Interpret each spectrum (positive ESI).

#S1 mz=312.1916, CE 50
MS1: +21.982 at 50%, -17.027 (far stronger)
++++ [over 50%]: 70.065 [C4H8N+] | +++ [15 to 50%]: 169.134 [C9H17N2O+] | ++ [4 to 15%]: 116.071 [C5H10NO2+]; 266.101; 72.081 [C4H10N+]; 212.089; 223.094; 250.106 | + [up to 4%]: 240.119; 110.060; 197.129; 294.095; 222.088; 238.104; 222.113; 148.967; 147.837
Call: Tentatively Pro-Val-Pro, CC(C)C(NC(=O)C1CCCN1)C(=O)N1CCCC1C(=O)O or a related isomer (C15H25N3O4, [M+H]+). (p = 0.63). Elutes at 4.6 min.
Chance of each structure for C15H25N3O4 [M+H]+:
- Pro-Val-Pro, CC(C)C(NC(=O)C1CCCN1)C(=O)N1CCCC1C(=O)O, p=0.63
- Val-pro-pro, CC(C)C(N)C(=O)N1CCCC1C(=O)N1CCCC1C(=O)O, p=0.06
- not listed, p=0.31

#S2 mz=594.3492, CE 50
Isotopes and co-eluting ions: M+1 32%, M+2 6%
++++ [over 50%]: 70.065 [C4H8N+] | +++ [15 to 50%]: 228.425; 263.139 [C14H19N2O3+] | ++ [4 to 15%]: 187.145 [C9H19N2O2+] | + [up to 4%]: 108.750; 79.688; 96.469; 296.418; 93.704
Call: Best ion formula, uncertain: C29H48N5O8+. (p = 0.76). Elutes at 4.6 min.

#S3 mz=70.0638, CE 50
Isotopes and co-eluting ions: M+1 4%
++++ [over 50%]: 70.065 [C4H8N+ (precursor)] | + [up to 4%]: 43.054 [C3H7+]; 68.049; 41.038 [C3H5+]
Call: Best ion formula, uncertain: C4H8N+. (p = 0.88). Elutes at 4.7 min.

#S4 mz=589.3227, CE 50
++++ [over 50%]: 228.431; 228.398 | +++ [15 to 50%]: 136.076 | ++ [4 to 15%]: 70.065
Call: Composition C30H45N4O8+; not identified further. Another ion of the same compound would help confirm this. Some main peaks are unassigned, so the spectrum may be mixed. Elutes at 4.7 min.

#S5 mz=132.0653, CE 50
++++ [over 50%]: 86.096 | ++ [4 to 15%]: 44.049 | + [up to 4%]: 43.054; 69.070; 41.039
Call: C5H10NO3+; most likely C5H9NO3 as [M+H]+. No structure assigned. Some main peaks are unassigned, so the spectrum may be mixed. The spectrum may be mixed. Elutes at 4.7 min.

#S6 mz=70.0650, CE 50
++++ [over 50%]: 70.065 [C4H8N+ (precursor)] | + [up to 4%]: 43.054 [C3H7+]; 68.049; 41.039 [C3H5+]
Call: Composition C4H8N+; not identified further. (p = 0.99). Elutes at 4.7 min.

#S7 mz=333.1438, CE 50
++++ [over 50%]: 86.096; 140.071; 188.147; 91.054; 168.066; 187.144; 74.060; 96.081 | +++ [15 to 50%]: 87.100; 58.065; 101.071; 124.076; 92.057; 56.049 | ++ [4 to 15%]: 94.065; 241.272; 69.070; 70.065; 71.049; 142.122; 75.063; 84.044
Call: By mass alone: 168.066 C8H10NO3+, 142.122 C8H16NO+, 140.071 C7H10NO2+, 124.076 C7H10NO+, 101.071 C4H9N2O+, 96.081 C6H10N+, 94.065 C6H8N+, 91.054 C7H7+, 86.096 C5H12N+, 84.044 C4H6NO+, 74.060 C3H8NO+, 71.049 C4H7O+, 70.065 C4H8N+, 69.070 C5H9+, 58.065 C3H8N+, 56.049 C3H6N+. No confident formula. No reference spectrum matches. The spectrum may be mixed. Elutes at 4.7 min.

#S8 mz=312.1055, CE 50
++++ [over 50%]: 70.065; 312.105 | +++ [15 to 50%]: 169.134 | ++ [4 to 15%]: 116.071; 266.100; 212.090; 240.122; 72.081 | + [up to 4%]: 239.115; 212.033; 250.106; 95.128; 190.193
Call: C17H15N2O4+; most likely C17H14N2O4 as [M+H]+. No structure assigned. The selected precursor is its M+1 isotope peak. (p = 0.80) The spectrum may be mixed. Elutes at 4.7 min.

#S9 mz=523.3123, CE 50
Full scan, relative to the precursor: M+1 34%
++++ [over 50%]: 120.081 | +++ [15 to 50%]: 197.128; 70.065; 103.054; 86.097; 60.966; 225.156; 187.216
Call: By mass alone: 120.081 C8H10N+, 103.054 C8H7+, 86.097 C5H12N+, 70.065 C4H8N+. Candidate ion formulas, none certain: C26H43N4O7+ (score 0.18, explains 70%). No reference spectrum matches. Elutes at 4.7 min.

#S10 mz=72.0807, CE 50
++++ [over 50%]: 55.054 [C4H7+]; 72.081 [C4H10N+ (precursor)] | ++ [4 to 15%]: 57.057 | + [up to 4%]: 44.049; 53.038; 42.027
Call: Composition C4H10N+; not identified further. Possibly formed in the source. (p = 1.00). Elutes at 4.7 min.

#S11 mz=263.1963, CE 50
++++ [over 50%]: 70.065 [C4H8N+] | + [up to 4%]: 228.432; 228.399; 120.081
Call: Composition C12H27N2O4+; not identified further. Another ion of the same compound would help confirm this. (p = 0.94) The spectrum may be mixed. Elutes at 4.7 min.

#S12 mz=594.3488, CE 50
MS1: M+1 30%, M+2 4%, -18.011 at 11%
++++ [over 50%]: 70.065 [C4H8N+] | +++ [15 to 50%]: 263.137 [C12H17N5O2+•] | ++ [4 to 15%]: 187.144 [C9H19N2O2+] | + [up to 4%]: 569.488; 474.748; 154.850
Call: Best ion formula, uncertain: C29H48N5O8+. (p = 0.76). Elutes at 4.7 min.

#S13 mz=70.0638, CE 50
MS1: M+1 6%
++++ [over 50%]: 70.065 [C4H8N+ (precursor)] | + [up to 4%]: 43.054 [C3H7+]; 68.049; 41.038 [C3H5+]
Call: Best ion formula, uncertain: C4H8N+. (p = 0.88). Elutes at 4.7 min.

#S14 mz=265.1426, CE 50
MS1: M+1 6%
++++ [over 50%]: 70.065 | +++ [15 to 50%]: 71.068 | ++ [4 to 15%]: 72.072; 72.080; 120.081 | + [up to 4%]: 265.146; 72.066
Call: By mass alone: 72.080 C4H10N+, 70.065 C4H8N+. No confident formula. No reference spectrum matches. Elutes at 4.7 min.

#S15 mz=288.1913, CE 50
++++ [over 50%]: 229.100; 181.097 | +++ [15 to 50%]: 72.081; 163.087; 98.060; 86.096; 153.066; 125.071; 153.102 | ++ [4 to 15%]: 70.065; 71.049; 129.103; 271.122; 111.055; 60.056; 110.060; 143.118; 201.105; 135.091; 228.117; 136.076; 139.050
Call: Composition C13H26N3O4+; not identified further. This scan alone may not settle the call. Some main peaks are unassigned, so the spectrum may be mixed. The spectrum may be mixed. Elutes at 4.7 min.

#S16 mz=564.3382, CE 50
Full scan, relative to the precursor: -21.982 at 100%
++++ [over 50%]: 70.065 [C4H8N+] | +++ [15 to 50%]: 311.104; 70.989; 169.113
Call: C26H47N5NaO7+; most likely C26H47N5O7 as [M+Na]+. No structure assigned. Another ion of the same compound would help confirm this. (p = 0.76). Elutes at 4.7 min.

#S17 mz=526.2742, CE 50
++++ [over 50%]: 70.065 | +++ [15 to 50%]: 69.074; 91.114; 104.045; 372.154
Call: Best ion formula, uncertain: C28H37N4O6+. The selected precursor is its M+1 isotope peak. (p = 0.67). Elutes at 4.7 min.

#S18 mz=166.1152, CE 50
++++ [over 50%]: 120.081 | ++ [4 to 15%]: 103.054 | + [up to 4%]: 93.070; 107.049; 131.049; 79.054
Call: No confident formula. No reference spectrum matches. The spectrum may be mixed. Elutes at 4.7 min.

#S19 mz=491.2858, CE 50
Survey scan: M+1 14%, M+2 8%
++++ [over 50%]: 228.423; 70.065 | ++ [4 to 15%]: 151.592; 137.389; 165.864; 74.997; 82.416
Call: Composition C25H39N4O6+; not identified further. This scan alone may not settle the call. Some main peaks are unassigned, so the spectrum may be mixed. Elutes at 4.8 min.

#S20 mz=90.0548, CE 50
++++ [over 50%]: 44.049 [C2H6N+] | ++ [4 to 15%]: 90.055 [C3H8NO2+ (precursor)] | + [up to 4%]: 72.081; 66.347; 81.444; 67.861; 43.348; 82.761
Call: Tentatively Alanine, CC(N)C(=O)O (C3H7NO2, [M+H]+). (p = 0.51). Elutes at 4.8 min.
Chance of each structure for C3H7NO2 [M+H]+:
- Alanine, CC(N)C(=O)O, p=0.51
- Sarcosine, CNCC(=O)O, p=0.13
- not listed, p=0.36

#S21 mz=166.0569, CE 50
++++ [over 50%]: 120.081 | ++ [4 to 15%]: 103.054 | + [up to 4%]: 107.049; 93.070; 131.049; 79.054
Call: By mass alone: 120.081 C8H10N+, 103.054 C8H7+. No confident formula. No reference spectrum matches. The spectrum may be mixed. Elutes at 4.8 min.

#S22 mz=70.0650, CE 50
++++ [over 50%]: 70.065 [C4H8N+ (precursor)] | + [up to 4%]: 43.054 [C3H7+]; 68.049; 41.038 [C3H5+]
Call: Composition C4H8N+; not identified further. (p = 0.99) The spectrum may be mixed. Elutes at 4.8 min.

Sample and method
Organism: Escherichia coli
MS platform: Thermo Orbitrap Exploris 240
Sample: time: 4 h; material: culture supernatant; dose: 4x MIC; strain: clinical isolate
Title: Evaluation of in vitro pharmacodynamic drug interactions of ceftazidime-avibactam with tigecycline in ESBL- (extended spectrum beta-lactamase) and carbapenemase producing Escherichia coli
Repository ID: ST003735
